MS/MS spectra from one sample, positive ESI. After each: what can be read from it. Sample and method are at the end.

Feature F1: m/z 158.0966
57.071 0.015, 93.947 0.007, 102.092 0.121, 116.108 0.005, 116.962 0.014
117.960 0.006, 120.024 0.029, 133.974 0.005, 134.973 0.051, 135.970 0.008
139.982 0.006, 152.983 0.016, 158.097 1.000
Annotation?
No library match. No formula scored well. Fragments with one fitting formula: 57.071 C4H9+. Eluted at 389 s.

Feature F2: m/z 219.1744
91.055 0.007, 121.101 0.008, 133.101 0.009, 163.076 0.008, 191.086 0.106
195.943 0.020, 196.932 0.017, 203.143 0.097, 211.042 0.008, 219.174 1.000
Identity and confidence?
C15H23O+; most likely C15H22O as [M+H]+. No structure assigned. Eluted at 397 s.

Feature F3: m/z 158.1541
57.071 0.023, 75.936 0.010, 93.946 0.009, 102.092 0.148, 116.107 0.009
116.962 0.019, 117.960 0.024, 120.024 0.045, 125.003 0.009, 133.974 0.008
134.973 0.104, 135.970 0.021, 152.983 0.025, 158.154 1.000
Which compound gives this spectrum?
C9H20NO+; most likely C9H19NO as [M+H]+. No structure assigned. Eluted at 395 s.

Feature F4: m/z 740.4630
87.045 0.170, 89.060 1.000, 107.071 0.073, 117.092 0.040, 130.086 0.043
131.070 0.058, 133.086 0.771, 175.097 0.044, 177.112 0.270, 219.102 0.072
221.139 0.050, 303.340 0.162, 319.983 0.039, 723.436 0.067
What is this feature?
Likely HO-PEG16-OH, OCCOCCOCCOCCOCCOCCOCCOCCOCCOCCOCCOCCOCCOCCOCCOCCO (C32H66O17, [M+NH4]+). Estimated probability 0.82. Eluted at 399 s.
Structure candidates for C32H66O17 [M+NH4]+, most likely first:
- 0.82 HO-PEG16-OH, OCCOCCOCCOCCOCCOCCOCCOCCOCCOCCOCCOCCOCCOCCOCCOCCO
- 0.18 none of these
Peak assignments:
- m/z 87.045 C4H7O2+
- m/z 89.060 C4H9O2+ (*CCOCCO)
- m/z 107.071 C4H11O3+ (*OCCOCCO)
- m/z 117.092 C6H13O2+
- m/z 131.070 C6H11O3+
- m/z 133.086 C6H13O3+ (*CCOCCOCCO)
- m/z 175.097 C8H15O4+
- m/z 177.112 C8H17O4+ (*CCOCCOCCOCCO)
- m/z 219.102 C13H15O3+
- m/z 221.139 C10H21O5+ (*CCOCCOCCOCCOCCO)

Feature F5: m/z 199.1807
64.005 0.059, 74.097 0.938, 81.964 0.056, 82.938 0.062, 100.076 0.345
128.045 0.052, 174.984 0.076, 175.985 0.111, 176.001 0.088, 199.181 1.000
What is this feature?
C11H23N2O+; most likely C11H22N2O as [M+H]+. No structure assigned. Estimated probability 0.87. Eluted at 385 s.
Structure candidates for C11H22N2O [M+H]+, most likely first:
- 0.11 3-cyclohexyl-1,1-diethylurea, CCN(CC)C(=O)NC1CCCCC1
- 0.89 none of these
Peak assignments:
- m/z 74.097 C4H12N+
- m/z 100.076 C5H10NO+ (loss of C6H13N)
- m/z 199.181 C11H23N2O+ (precursor)

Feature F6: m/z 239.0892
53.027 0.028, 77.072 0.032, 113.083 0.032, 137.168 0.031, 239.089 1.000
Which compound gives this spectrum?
Composition C10H16NaO5+; not identified further. Another ion of the same compound would help confirm this. Eluted at 391 s.

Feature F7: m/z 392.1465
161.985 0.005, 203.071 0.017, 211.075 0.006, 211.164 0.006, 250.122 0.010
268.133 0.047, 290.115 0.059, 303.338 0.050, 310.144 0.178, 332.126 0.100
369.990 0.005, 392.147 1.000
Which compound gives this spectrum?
Likely Diacetylmorphine (Heroin), CC(=O)Oc1ccc2c3c1OC1C(OC(C)=O)C=CC4C(C2)N(C)CCC341 (C21H23NO5, [M+Na]+). Class: Morphinans. Estimated probability 0.80. Eluted at 398 s.
Structure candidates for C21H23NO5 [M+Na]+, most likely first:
- 0.80 Diacetylmorphine (Heroin), CC(=O)Oc1ccc2c3c1OC1C(OC(C)=O)C=CC4C(C2)N(C)CCC341
- 0.06 CC(=O)OC12CCC(=O)C3Oc4c(C)ccc5c4C31CCN(C(C)=O)C2C5
- 0.03 COc1ccc2c3c1OC1C(OC(C)=O)=CCC4C(C2)N(C(C)=O)CCC314
- 0.11 none of these
Peak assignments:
- m/z 203.071 C12H11O3+
- m/z 268.133 C17H18NO2+
- m/z 290.115 C17H17NNaO2+
- m/z 310.144 C17H21NNaO3+ (loss of C4H2O2)
- m/z 332.126 C19H19NNaO3+ (loss of C2H4O2)
- m/z 392.147 C21H23NNaO5+ (precursor)

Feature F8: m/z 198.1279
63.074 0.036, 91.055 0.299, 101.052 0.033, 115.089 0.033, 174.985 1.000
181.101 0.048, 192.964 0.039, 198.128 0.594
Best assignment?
Best ion formula, uncertain: C14H16N+. Eluted at 388 s.

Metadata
Instrument: Orbitrap QExactive HF
Preparation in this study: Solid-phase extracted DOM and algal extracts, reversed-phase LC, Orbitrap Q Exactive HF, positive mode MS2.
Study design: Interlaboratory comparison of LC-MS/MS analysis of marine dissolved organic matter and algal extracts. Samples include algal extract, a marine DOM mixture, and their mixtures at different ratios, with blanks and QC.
Sample: run type: standard
Dataset: DOM Interlab-LCMS 2021 - lab15
